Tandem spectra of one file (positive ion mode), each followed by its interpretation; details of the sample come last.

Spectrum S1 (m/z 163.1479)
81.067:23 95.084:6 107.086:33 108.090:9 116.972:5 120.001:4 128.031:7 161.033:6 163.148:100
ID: The ion is C12H19+. A better scan would help confirm this. RT 7.5 min.

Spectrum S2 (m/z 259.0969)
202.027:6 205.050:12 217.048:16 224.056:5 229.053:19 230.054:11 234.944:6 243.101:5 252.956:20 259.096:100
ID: C15H15O4+; most likely C15H14O4 as [M+H]+. No structure assigned. RT 7.5 min.

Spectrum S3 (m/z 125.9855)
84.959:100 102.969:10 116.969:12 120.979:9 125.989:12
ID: Likely calcium adduct ion: CaC3H4NO2+. Estimated probability 0.89. RT 7.5 min.

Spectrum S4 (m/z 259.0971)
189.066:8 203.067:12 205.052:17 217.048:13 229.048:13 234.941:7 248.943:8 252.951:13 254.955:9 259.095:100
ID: Ion formula probably C15H15O4+. RT 7.5 min.

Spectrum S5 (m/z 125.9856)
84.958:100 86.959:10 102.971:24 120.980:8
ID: Likely calcium adduct ion: CaC3H4NO2+. Estimated probability 0.65. RT 7.5 min.

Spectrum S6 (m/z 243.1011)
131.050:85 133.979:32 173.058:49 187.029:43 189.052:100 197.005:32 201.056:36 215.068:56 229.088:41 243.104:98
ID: The ion is C15H15O3+. RT 7.6 min.

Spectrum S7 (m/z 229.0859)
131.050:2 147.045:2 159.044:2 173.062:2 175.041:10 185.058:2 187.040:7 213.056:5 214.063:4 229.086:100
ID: C14H13O3+; most likely C14H12O3 as [M+H]+. No structure assigned. Class: Coumarins and derivatives. A better scan would help confirm this. Estimated probability 0.80. RT 7.6 min.
Annotated peaks: 147.045 C9H7O2+ loss of C5H6O; 159.044 C10H7O2+ loss of C4H6O; 185.058 C12H9O2+ loss of C2H4O; 187.040 C11H7O3+ loss of C3H6; 213.056 C13H9O3+ loss of CH4; 229.086 precursor
Chance of each structure for C14H12O3 [M+H]+: Seselin, CC1(C)C=Cc2c(ccc3ccc(=O)oc23)O1: 0.08; angenomalin, C=C(C)C1Cc2c(ccc3ccc(=O)oc23)O1: 0.07; other: 0.85

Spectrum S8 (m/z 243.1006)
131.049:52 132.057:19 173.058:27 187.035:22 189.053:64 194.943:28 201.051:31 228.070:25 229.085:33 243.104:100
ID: Tentative formulas, best first: C15H15O3+ (score 0.64, explains 41%). If C15H15O3+: peaks explained: 229.085 C14H13O3+, 189.053 C11H9O3+, 173.058 C11H9O2+, 131.049 C9H7O+. RT 7.6 min.

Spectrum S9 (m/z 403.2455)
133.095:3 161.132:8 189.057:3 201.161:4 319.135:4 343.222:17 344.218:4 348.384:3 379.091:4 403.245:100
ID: Ion formula probably C22H36NaO5+. RT 7.6 min.

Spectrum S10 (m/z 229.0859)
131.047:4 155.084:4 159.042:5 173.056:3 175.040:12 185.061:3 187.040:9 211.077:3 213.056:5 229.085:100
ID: The ion is C14H13O3+. A better scan would help confirm this. RT 7.6 min.

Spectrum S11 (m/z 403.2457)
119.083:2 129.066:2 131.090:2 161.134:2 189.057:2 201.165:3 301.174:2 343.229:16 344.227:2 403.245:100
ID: The ion is C22H36NaO5+. A better scan would help confirm this. RT 7.7 min.

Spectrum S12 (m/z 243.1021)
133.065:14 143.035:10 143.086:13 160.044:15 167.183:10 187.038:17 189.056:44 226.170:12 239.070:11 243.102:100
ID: Ion formula probably C15H15O3+. RT 7.7 min.

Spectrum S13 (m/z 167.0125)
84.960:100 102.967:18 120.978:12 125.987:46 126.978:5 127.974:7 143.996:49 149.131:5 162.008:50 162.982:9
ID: Reads as inorganic or metal-containing ion. Estimated probability 0.80. RT 7.7 min.

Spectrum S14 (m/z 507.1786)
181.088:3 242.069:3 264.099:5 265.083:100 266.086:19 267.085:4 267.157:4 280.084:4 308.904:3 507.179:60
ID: Ion formula probably C30H28NaO6+. Estimated probability 0.86. RT 7.7 min.
Annotated peaks: 265.083 C15H14NaO3+; 507.179 precursor

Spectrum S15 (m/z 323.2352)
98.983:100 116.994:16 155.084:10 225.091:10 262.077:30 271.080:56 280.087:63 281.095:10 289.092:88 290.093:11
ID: Tentatively Bis(2-ethylhexyl) phosphate, CCCCC(CC)COP(=O)(O)OCC(CC)CCCC (C16H35O4P, [M+H]+). Much of the strong signal is not assigned to this ion. RT 7.8 min.

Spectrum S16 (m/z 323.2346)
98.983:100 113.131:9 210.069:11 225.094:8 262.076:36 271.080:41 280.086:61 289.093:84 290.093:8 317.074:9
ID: Tentatively Bis(2-ethylhexyl) phosphate, CCCCC(CC)COP(=O)(O)OCC(CC)CCCC (C16H35O4P, [M+H]+). Much of the strong signal is not assigned to this ion. RT 7.8 min.

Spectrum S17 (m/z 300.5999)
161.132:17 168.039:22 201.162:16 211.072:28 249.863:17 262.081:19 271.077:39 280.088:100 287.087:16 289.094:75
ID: Unknown. RT 7.9 min.

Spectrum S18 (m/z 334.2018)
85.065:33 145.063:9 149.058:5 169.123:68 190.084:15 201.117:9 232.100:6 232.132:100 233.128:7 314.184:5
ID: C19H28NO4+; most likely C19H27NO4 as [M+H]+. No structure assigned. Estimated probability 0.83. RT 7.9 min.
Annotated peaks: 85.065 C5H9O+; 169.123 C10H17O2+; 190.084 C11H12NO2+; 232.132 C14H18NO2+

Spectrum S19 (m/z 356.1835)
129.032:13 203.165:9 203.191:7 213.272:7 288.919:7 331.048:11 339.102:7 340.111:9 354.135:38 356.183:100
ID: Ion formula probably C19H27NNaO4+. Another ion of the same compound would help confirm this. RT 7.9 min.

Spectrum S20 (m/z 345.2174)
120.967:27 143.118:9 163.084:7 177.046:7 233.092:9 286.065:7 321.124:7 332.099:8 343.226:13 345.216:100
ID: Ion formula probably C16H35NaO4P+. A better scan would help confirm this. RT 7.9 min.

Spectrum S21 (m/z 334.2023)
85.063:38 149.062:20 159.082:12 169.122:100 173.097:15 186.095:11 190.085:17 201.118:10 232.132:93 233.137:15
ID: C19H28NO4+; most likely C19H27NO4 as [M+H]+. No structure assigned. Estimated probability 0.84. RT 7.9 min.
Annotated peaks: 85.063 C5H9O+; 169.122 C10H17O2+; 173.097 C12H13O+; 190.085 C11H12NO2+; 232.132 C14H18NO2+

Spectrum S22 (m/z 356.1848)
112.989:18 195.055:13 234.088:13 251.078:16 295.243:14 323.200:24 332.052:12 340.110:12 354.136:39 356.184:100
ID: The ion is C19H27NNaO4+. Another ion of the same compound would help confirm this. Much of the strong signal is not assigned to this ion. RT 7.9 min.

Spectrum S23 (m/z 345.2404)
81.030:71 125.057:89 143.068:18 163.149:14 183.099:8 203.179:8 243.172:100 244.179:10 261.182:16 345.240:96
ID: C20H34NaO3+; most likely C20H34O3 as [M+Na]+. No structure assigned. Estimated probability 0.85. RT 8.0 min.
Annotated peaks: 81.030 C3H6NaO+; 125.057 C5H10NaO2+; 143.068 C5H12NaO3+; 163.149 C12H19+; 183.099 C8H16NaO3+; 203.179 C15H23+; 345.240 precursor
Chance of each structure for C20H34O3 [M+Na]+: CC(C)CC(=O)OC1CC2(C)OC(C)(C)C1CC1C(C)CCC12: 0.11; CC1=CCC2(C)CCC(O)(C(C)C)C2C(OC(=O)CC(C)C)C1: 0.05; CCC(C)C(=O)OC(C)(C)C12CC3CC(C1)C(C(C)(C)O)(C3)C2: 0.04; other: 0.80

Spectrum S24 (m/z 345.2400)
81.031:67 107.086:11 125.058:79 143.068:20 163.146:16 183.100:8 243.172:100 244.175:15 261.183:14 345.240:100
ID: C20H34NaO3+; most likely C20H34O3 as [M+Na]+. No structure assigned. Estimated probability 0.85. RT 8.0 min.
Annotated peaks: 81.031 C3H6NaO+; 107.086 C8H11+; 125.058 C5H10NaO2+; 143.068 C5H12NaO3+; 345.240 precursor
Chance of each structure for C20H34O3 [M+Na]+: CC(C)CC(=O)OC1CC2(C)OC(C)(C)C1CC1C(C)CCC12: 0.11; CC1=CCC2(C)CCC(O)(C(C)C)C2C(OC(=O)CC(C)C)C1: 0.05; CCC(C)C(=O)OC(C)(C)C12CC3CC(C1)C(C(C)(C)O)(C3)C2: 0.04; other: 0.80

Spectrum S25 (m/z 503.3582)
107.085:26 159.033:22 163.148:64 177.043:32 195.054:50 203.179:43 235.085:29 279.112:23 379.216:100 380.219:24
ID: By mass alone: 107.085 C8H11+. RT 8.0 min.

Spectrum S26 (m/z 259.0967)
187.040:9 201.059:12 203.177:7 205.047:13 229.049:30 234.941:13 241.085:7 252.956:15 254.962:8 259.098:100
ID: The ion is C15H15O4+. RT 8.1 min.

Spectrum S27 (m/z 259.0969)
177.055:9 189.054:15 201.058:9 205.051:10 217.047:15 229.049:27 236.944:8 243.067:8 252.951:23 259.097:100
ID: The ion is C15H15O4+. RT 8.1 min.

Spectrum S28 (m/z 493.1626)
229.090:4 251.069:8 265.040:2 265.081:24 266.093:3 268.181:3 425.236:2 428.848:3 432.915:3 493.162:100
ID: C29H26NaO6+; most likely C29H26O6 as [M+Na]+. No structure assigned. A better scan would help confirm this. Estimated probability 0.77. RT 8.1 min.
Annotated peaks: 265.081 C15H14NaO3+; 493.162 precursor

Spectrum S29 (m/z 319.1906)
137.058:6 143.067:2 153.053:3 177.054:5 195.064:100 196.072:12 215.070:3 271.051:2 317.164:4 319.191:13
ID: C19H27O4+; most likely C19H26O4 as [M+H]+. No structure assigned. A better scan would help confirm this. Estimated probability 0.73. RT 8.2 min.
Annotated peaks: 177.054 C10H9O3+; 195.064 C10H11O4+; 319.191 precursor

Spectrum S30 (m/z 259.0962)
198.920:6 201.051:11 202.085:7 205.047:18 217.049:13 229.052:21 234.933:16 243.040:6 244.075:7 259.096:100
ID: Ion formula probably C15H15O4+. RT 8.2 min.

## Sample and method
Organism or sample type: Citrus sinensis
MS platform: maXis 4G
Preparation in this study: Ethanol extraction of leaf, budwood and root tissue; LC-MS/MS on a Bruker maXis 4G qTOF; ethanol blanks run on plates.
Extract: ethanol
Material: Roots
Disease rating: 0.5
Genotype: rootstock Sour Orange
Setting: orchard grove
Strain: Parson Brown scion
Data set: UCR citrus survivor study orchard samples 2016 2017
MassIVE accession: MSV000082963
